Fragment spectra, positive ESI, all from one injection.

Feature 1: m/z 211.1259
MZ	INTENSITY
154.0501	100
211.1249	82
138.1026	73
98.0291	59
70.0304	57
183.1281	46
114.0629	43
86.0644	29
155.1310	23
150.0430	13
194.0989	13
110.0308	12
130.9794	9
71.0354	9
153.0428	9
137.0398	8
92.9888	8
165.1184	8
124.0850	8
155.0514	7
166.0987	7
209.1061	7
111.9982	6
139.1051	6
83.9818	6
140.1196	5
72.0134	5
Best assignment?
Neutral losses: NH3 to 194.0989. Formula: undetermined. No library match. Retention time: 5.1 min.

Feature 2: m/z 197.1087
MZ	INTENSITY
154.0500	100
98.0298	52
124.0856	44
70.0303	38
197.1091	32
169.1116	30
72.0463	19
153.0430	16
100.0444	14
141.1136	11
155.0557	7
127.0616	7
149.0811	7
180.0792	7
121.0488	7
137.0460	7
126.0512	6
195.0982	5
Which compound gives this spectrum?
Formula: undetermined. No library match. Retention time: 5.3 min.

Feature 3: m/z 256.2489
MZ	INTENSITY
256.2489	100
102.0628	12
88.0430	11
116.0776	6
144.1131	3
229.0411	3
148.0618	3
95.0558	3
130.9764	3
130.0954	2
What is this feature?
Formula: undetermined. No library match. Retention time: 5.9 min.

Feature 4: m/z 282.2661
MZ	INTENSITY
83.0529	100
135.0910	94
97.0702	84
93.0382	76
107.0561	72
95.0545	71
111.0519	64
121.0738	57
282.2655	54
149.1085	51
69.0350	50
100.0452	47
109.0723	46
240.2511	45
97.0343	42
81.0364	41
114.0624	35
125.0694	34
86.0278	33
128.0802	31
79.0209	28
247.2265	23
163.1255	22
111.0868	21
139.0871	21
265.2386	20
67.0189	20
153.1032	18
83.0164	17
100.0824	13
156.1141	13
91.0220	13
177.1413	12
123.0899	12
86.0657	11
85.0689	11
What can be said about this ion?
Neutral losses: NH3 to 265.2386. Formula: undetermined. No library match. Retention time: 6.0 min.

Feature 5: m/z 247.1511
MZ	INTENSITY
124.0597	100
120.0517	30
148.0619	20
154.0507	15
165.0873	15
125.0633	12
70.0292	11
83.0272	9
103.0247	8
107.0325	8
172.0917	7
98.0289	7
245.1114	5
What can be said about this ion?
Formula: undetermined. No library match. Retention time: 6.1 min.

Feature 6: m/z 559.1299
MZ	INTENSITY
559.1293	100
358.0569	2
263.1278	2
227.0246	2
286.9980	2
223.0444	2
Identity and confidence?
Best ion formula, uncertain: C26H25ClN6NaO3S+. A better scan would help confirm this. Retention time: 6.2 min.
Possible structures for C26H25ClN6O3S [M+Na]+ (probability): N#CCCN(C1CCCC1)S(=O)(=O)c1ccc(Nc2ncc3c(n2)-c2ccc(Cl)cc2NC(=O)C3)cc1: 0.08; [C-]#[N+]CCN(C1CCCC1)S(=O)(=O)c1ccc(Nc2ncc3c(n2)-c2ccc(Cl)cc2NC(=O)C3)cc1: 0.03; something else: 0.89

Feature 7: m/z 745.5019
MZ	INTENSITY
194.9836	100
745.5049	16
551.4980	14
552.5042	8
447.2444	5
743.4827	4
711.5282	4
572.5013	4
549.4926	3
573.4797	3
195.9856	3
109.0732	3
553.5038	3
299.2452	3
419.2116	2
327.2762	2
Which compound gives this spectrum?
Best ion formula, uncertain: C38H75NaO10P+. Retention time: 6.6 min.

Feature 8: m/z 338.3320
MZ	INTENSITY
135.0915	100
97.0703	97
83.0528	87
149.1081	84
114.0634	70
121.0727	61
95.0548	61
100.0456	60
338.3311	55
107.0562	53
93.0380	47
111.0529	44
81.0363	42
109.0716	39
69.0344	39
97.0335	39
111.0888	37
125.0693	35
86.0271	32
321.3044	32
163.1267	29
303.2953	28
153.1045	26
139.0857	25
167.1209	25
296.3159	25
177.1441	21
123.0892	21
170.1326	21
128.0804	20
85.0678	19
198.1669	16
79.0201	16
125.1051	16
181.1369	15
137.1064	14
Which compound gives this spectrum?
Neutral losses: NH3 to 321.3044, H2O + NH3 to 303.2953. Low-mass fragments fit 135.0915 C8H11N2+. Formula: undetermined. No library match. Retention time: 6.8 min.

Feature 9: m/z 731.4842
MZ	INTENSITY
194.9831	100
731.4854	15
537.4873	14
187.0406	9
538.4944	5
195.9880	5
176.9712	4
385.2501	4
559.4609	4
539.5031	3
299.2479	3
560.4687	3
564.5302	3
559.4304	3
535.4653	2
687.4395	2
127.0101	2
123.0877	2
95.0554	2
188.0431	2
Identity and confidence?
Best ion formula, uncertain: C37H73NaO10P+. Another ion of the same compound would help confirm this. Retention time: 6.8 min.

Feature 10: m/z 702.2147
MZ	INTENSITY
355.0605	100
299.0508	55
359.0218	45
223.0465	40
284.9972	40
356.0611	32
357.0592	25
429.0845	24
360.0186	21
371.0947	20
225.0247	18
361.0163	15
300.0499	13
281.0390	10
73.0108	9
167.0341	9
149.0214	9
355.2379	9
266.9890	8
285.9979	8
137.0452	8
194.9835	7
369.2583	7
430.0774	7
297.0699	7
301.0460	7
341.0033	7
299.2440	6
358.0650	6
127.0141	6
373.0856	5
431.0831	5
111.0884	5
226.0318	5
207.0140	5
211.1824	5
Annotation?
Formula: undetermined. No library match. Retention time: 6.9 min.

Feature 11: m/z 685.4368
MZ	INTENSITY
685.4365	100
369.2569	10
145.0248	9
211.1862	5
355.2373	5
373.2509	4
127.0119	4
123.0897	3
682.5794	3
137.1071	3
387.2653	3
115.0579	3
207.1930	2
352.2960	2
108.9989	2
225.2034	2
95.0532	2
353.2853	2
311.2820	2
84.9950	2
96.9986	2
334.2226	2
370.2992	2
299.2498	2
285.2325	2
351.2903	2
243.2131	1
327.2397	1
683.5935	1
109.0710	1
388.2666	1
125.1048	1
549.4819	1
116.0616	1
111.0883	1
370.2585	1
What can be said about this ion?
Best ion formula, uncertain: C37H67O7P2+. A better scan would help confirm this. Retention time: 7.0 min.

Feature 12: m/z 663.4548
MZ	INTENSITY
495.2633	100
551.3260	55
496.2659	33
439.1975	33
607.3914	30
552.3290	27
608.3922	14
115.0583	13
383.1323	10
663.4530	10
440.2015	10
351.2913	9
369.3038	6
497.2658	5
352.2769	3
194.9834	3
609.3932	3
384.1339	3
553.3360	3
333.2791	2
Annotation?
Composition C42H64O4P+; not identified further. A better scan would help confirm this. Retention time: 7.2 min.

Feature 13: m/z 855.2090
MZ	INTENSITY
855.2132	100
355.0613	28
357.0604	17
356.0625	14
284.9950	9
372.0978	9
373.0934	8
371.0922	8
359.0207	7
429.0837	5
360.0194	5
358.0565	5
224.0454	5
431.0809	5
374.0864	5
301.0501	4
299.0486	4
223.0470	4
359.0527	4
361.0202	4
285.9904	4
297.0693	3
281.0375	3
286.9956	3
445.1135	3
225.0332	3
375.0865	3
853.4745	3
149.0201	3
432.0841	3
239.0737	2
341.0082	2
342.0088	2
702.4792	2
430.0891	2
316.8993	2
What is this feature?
Best ion formula, uncertain: C42H40NaO18+. A better scan would help confirm this. Retention time: 7.6 min.
Peak assignments: m/z 855.2132 precursor; m/z 445.1135 C22H21O10+; m/z 429.0837 C12H22NaO15+; m/z 375.0865 C22H15O6+; m/z 372.0978 C21H17NaO5+•; m/z 371.0922 C23H15O5+; m/z 361.0202 C16H9O10+; m/z 359.0527 C19H12NaO6+; m/z 357.0604 C18H13O8+; m/z 149.0201 C6H6NaO3+

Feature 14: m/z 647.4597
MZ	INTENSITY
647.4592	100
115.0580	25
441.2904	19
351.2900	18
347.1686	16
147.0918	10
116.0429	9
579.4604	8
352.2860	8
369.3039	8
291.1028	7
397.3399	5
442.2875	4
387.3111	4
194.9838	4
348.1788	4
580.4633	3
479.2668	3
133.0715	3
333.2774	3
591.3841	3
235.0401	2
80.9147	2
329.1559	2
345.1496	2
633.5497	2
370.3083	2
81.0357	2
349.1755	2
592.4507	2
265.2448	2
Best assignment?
Composition C42H64O3P+; not identified further. A better scan would help confirm this. Retention time: 7.7 min.

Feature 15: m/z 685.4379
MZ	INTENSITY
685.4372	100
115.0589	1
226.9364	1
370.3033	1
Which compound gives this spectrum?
Composition C42H63NaO4P+; not identified further. Another ion of the same compound would help confirm this. Retention time: 8.3 min.

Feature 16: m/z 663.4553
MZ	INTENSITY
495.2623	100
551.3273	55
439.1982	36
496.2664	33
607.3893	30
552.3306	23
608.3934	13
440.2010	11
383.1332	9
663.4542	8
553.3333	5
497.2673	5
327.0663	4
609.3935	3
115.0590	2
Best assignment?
Composition C42H64O4P+; not identified further. A better scan would help confirm this. Retention time: 8.4 min.

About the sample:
Organism: Micrococcus sp.
Acquired on: impact HD
Preparation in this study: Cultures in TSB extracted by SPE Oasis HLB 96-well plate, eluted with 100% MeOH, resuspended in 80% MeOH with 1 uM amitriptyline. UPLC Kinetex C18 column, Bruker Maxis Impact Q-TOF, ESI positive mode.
Medium: TSB
Setting: human skin isolate
Material: culture extract of skin isolate
Extract: SPE HLB, 100% MeOH elution
Dataset: Human Skin Microbiome Isolates
